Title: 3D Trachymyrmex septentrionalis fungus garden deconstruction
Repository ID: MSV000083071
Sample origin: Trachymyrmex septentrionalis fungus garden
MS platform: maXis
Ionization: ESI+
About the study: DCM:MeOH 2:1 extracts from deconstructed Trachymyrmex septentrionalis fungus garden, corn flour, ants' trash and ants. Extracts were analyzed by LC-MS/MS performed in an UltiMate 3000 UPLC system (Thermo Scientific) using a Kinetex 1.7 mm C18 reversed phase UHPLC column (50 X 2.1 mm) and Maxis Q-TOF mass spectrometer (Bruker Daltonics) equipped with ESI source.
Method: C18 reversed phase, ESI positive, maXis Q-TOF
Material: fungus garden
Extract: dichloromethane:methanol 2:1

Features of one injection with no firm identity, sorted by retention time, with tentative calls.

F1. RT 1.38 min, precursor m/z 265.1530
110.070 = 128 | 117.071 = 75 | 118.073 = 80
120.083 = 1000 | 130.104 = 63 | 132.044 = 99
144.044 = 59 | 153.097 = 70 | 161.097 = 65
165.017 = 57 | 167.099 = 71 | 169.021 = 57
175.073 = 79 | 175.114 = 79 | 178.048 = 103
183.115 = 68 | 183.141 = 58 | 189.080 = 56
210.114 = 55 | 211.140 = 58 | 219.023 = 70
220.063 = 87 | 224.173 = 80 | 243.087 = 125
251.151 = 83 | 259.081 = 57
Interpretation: Tentative composition C14H21N2O3+. A better scan would help confirm this. Some main peaks are unassigned, so the spectrum may be mixed.

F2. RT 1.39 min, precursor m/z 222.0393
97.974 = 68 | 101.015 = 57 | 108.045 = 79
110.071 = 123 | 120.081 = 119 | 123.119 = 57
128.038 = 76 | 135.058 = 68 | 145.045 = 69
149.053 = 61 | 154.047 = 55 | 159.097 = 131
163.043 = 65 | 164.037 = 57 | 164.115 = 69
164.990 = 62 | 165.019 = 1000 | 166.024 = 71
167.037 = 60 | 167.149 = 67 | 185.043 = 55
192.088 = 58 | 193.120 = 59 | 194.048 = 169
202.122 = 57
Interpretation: Fragments with one fitting formula: 108.045 C6H6NO+. Formula: undetermined. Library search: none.

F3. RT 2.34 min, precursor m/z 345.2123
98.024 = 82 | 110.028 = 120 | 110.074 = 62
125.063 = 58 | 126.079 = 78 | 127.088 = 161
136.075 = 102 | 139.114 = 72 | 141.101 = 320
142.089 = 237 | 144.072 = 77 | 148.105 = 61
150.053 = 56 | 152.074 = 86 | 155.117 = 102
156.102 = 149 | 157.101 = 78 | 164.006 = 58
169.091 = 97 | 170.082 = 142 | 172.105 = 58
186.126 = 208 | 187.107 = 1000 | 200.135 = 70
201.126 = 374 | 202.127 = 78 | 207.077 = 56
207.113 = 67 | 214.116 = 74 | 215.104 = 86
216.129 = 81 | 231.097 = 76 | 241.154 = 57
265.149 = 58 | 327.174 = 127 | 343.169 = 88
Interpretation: Fragments with one fitting formula: 98.024 C4H4NO2+. Formula: undetermined. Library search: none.

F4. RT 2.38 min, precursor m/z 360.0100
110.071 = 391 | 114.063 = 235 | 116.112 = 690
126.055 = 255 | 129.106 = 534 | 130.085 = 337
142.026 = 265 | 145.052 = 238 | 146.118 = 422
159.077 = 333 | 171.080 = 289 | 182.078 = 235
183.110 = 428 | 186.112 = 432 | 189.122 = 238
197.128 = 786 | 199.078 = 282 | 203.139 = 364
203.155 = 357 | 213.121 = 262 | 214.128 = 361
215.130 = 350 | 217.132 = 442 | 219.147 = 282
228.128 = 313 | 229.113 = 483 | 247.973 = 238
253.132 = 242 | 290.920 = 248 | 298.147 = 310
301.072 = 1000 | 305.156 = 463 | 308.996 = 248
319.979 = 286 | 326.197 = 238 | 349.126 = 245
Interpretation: Fragments with one fitting formula: 159.077 C6H11N2O3+. Formula: undetermined. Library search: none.

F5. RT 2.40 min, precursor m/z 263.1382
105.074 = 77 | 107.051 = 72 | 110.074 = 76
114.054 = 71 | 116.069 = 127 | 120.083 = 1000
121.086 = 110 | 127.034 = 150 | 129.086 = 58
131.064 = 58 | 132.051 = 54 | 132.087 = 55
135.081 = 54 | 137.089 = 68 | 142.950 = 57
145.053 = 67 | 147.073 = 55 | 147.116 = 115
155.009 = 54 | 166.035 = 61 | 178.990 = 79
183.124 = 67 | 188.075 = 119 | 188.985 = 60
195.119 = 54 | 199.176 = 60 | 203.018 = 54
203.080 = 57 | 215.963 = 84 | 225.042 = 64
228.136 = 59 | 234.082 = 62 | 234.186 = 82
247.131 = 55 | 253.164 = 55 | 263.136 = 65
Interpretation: C14H19N2O3+; most likely C14H18N2O3 as [M+H]+. No structure assigned. Some main peaks are unassigned, so the spectrum may be mixed.

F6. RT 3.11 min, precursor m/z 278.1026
110.074 = 75 | 120.085 = 129 | 123.047 = 65
123.117 = 79 | 130.070 = 99 | 132.045 = 48 C8H6NO+
136.093 = 38 | 137.026 = 52 | 143.088 = 63
145.049 = 79 C6H9O4+ | 148.047 = 41 | 150.055 = 39
155.070 = 43 C8H11O3+ | 160.044 = 52 | 161.040 = 49
164.038 = 162 | 165.019 = 1000 C8H5O4+ | 166.023 = 172
166.048 = 486 | 167.055 = 58 | 176.036 = 63
177.045 = 56 | 178.050 = 773 C9H8NO3+ | 179.054 = 76
191.086 = 75 | 192.036 = 43 | 194.047 = 150 C9H8NO4+ loss of C5H8O
202.107 = 129 | 213.081 = 37 | 214.049 = 42
214.085 = 43 | 222.041 = 390 C10H8NO5+ loss of C4H8 | 223.046 = 107
232.101 = 233 | 233.099 = 69 | 278.100 = 44 precursor
Interpretation: C14H16NO5+; most likely C14H15NO5 as [M+H]+. No structure assigned. A better scan would help confirm this.

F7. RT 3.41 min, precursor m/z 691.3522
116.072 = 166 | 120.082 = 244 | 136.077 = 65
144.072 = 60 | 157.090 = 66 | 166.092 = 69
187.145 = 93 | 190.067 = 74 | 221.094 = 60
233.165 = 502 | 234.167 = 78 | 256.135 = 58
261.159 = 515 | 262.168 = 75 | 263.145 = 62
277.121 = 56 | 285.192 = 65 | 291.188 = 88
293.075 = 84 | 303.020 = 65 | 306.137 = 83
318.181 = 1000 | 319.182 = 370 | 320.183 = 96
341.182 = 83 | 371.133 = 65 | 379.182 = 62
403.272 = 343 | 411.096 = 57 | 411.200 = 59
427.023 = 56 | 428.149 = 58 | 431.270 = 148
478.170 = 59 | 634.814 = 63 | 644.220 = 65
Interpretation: Fragments with one fitting formula: 120.082 C8H10N+, 116.072 C5H10NO2+. Often a marker: 120.082 (phenylalanine immonium); isomers are possible. Formula: undetermined. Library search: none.

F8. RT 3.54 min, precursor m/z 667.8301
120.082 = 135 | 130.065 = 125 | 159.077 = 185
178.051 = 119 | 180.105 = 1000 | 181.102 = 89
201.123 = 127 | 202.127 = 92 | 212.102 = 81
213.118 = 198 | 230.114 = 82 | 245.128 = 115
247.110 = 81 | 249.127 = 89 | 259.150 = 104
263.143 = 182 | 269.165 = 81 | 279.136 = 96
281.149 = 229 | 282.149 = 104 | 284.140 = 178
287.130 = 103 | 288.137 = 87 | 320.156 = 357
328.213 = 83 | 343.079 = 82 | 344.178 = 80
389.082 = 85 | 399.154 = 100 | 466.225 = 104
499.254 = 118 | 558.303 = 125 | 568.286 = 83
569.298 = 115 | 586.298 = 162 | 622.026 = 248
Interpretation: Fragments with one fitting formula: 159.077 C6H11N2O3+, 130.065 C9H8N+, 120.082 C8H10N+. Formula: undetermined. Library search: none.

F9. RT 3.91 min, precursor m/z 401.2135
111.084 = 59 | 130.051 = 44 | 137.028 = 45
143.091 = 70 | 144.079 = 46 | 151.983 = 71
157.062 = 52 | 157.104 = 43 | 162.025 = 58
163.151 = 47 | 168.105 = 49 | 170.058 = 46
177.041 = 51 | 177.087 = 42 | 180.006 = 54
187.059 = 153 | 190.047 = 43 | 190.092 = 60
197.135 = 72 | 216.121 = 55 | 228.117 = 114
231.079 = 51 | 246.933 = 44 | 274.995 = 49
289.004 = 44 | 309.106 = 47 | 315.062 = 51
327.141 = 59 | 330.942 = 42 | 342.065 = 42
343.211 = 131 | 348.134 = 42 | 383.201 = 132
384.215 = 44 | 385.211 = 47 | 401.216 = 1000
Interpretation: Fragments with one fitting formula: 130.051 C5H8NO3+. Formula: undetermined. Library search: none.

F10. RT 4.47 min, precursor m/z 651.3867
123.120 = 12 | 191.118 = 11 | 195.122 = 16
199.182 = 13 | 209.118 = 15 C12H17O3+ | 212.202 = 11
222.028 = 16 C12H7NaO3+• | 229.079 = 11 | 233.150 = 29
245.075 = 13 | 248.124 = 11 | 251.154 = 15
311.168 = 14 | 311.201 = 12 | 325.046 = 37
333.187 = 13 | 347.168 = 12 C14H28NaO8+ | 371.133 = 11
379.210 = 13 C19H32NaO6+ | 385.191 = 12 | 393.215 = 14
437.230 = 14 C25H34NaO5+ | 451.208 = 63 C25H32NaO6+ | 452.213 = 37
495.246 = 36 | 575.373 = 18 | 578.108 = 12
583.307 = 11 | 593.382 = 31 | 622.049 = 15
633.382 = 112 C37H54NaO7+ loss of H2O | 634.371 = 36 | 635.402 = 11
649.325 = 14 | 649.421 = 15 | 651.390 = 1000 precursor
Interpretation: Tentative composition C37H56NaO8+.

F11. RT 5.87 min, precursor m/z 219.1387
95.091 = 60 | 105.059 = 54 | 107.085 = 75 C8H11+
109.105 = 59 | 119.088 = 69 | 121.028 = 97 C7H5O2+ loss of C7H14
121.064 = 62 C8H9O+ loss of C6H10O | 121.107 = 92 | 130.082 = 66
131.087 = 113 C10H11+ loss of C4H8O2 | 133.095 = 84 | 135.079 = 64
137.055 = 67 | 143.090 = 151 | 144.093 = 91
145.092 = 54 | 147.118 = 88 C11H15+ loss of C3H4O2 | 148.055 = 100
149.060 = 112 C9H9O2+ loss of C5H10 | 149.098 = 160 | 152.117 = 71
157.106 = 52 | 158.107 = 88 | 159.115 = 118
161.095 = 68 | 163.076 = 1000 C10H11O2+ loss of C4H8 | 163.146 = 89
164.072 = 67 | 173.137 = 153 | 175.115 = 49
176.119 = 74 | 190.048 = 51 | 191.143 = 87 C13H19O+ loss of CO
192.150 = 52 | 193.125 = 52 | 219.138 = 578 precursor
Interpretation: Tentative composition C14H19O2+.

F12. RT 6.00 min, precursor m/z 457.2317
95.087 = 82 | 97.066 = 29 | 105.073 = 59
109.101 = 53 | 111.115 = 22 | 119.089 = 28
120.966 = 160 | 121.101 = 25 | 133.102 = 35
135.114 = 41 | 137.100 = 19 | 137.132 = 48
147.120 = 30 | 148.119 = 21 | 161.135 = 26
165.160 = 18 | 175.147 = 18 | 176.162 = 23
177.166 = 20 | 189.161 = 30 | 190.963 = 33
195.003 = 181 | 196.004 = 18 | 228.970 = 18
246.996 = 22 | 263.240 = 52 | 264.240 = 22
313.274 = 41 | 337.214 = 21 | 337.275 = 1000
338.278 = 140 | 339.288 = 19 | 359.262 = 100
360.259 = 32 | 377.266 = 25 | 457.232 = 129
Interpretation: Tentative composition C21H39NaO7P+. A better scan would help confirm this. Some main peaks are unassigned, so the spectrum may be mixed.

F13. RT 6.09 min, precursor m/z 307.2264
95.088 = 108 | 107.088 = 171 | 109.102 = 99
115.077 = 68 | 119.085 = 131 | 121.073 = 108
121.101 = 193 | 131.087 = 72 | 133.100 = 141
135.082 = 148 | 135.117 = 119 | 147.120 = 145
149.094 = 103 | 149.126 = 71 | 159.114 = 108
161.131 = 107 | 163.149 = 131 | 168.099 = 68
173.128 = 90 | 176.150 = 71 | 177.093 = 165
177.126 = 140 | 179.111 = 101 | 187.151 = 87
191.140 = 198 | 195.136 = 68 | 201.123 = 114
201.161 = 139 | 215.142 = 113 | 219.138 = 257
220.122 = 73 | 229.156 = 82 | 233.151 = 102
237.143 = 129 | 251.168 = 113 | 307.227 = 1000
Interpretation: Ion formula C19H31O3+; adduct and structure open.

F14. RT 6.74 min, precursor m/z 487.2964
263.047 = 661 C13H12O4P+ | 264.051 = 99 | 265.055 = 10
281.055 = 14 | 319.109 = 993 C17H20O4P+ | 320.113 = 179
321.115 = 29 | 337.118 = 26 | 375.171 = 1000 C21H28O4P+
376.175 = 249 | 377.178 = 27 | 393.186 = 22
424.255 = 13 | 431.235 = 85 C25H36O4P+ loss of C4H8 | 432.236 = 17
484.314 = 22
Interpretation: Tentatively CC(C)(C)c1cc2c(c(C(C)(C)C)c1)OP(=O)(O)Oc1c(cc(C(C)(C)C)cc1C(C)(C)C)C2 (C29H43O4P, [M+H]+). Class: Organic phosphoric acids and derivatives.
Ranked candidates for C29H43O4P [M+H]+: CC(C)(C)c1cc2c(c(C(C)(C)C)c1)OP(=O)(O)Oc1c(cc(C(C)(C)C)cc1C(C)(C)C)C2: 53%; CC(C)(C)c1ccc2c(C(C)(C)C)c1Cc1c(C(C)(C)C)ccc(c1C(C)(C)C)OP(=O)(O)O2: 4%; COP1(=O)Oc2c(cc(C(C)(C)C)cc2C(C)(C)C)-c2cc(C(C)(C)C)cc(C(C)(C)C)c2O1: 4%; CC(C)(C)c1cc2c(c(C(C)(C)C)c1)Cc1c(cc(C(C)(C)C)cc1C(C)(C)C)OP(=O)(O)O2: 4%; none of these: 35%

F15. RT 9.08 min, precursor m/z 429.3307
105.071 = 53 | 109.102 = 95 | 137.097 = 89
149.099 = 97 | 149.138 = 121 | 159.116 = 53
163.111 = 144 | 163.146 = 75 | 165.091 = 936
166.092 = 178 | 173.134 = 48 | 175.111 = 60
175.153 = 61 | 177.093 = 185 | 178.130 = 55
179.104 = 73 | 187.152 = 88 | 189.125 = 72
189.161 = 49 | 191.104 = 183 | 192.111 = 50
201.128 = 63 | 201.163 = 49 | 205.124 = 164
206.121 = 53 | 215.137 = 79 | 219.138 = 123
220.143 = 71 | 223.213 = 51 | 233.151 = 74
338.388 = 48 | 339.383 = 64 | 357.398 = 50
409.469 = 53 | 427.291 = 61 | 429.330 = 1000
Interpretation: Fragments with one fitting formula: 137.097 C9H13O+, 109.102 C8H13+, 105.071 C8H9+. Formula: undetermined. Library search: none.

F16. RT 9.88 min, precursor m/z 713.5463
123.047 = 13 | 124.944 = 14 | 147.120 = 23
187.149 = 17 | 200.116 = 13 | 209.132 = 15
235.148 = 15 | 239.227 = 24 | 248.026 = 18
317.216 = 36 | 377.320 = 28 | 393.314 = 13
433.208 = 21 | 433.308 = 1000 C28H42NaO2+ | 434.313 = 309
435.308 = 26 | 437.197 = 16 | 461.199 = 41
475.311 = 15 | 495.255 = 16 | 496.268 = 19
497.238 = 14 | 497.278 = 16 | 498.262 = 15
552.327 = 32 | 553.328 = 56 | 573.487 = 142
574.494 = 41 | 575.494 = 29 | 609.404 = 26
614.471 = 17 | 619.463 = 14 | 665.457 = 19
695.532 = 56 | 696.524 = 14 | 713.549 = 265 precursor
Interpretation: Tentative composition C46H74NaO4+. Class: Steroids and steroid derivatives.
Ranked candidates for C46H74O4 [M+Na]+: CCCCCC=CCC=CCCCCCCCC(=O)OC1CCC2(C)C3CCC4(C)C(C(C)C=CC(C)C(C)C)CCC4C34C=CC2(C1)OO4: 30%; Erinarol B, CCCCCC=CCC=CCCCCCCCC(=O)OC1C2=C3CCC(C(C)C=CC(C)C(C)C)C3(C)CCC2C2(C)CCC(O)CC23OC13: 6%; CCCCCC=CCC=CCCCCCCCC(=O)OC1CCC2(C)C3CCC4(C)C(CCC4C(C)C=CC(C)C(C)C)C3=CC(=O)C2(O)C1 (in silico): 3%; none of these: 61%

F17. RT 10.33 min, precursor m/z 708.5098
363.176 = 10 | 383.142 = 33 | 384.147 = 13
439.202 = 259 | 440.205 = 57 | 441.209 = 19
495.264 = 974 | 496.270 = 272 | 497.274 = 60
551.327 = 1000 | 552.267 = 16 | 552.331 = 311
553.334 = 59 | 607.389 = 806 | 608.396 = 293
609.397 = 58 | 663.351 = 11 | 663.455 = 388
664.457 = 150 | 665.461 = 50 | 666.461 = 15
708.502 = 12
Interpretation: Losses from the precursor: C2H7N to 663.455. Ranked ion formulas (unconfirmed): C37H76NO7P2+ (82% of fragment height). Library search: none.
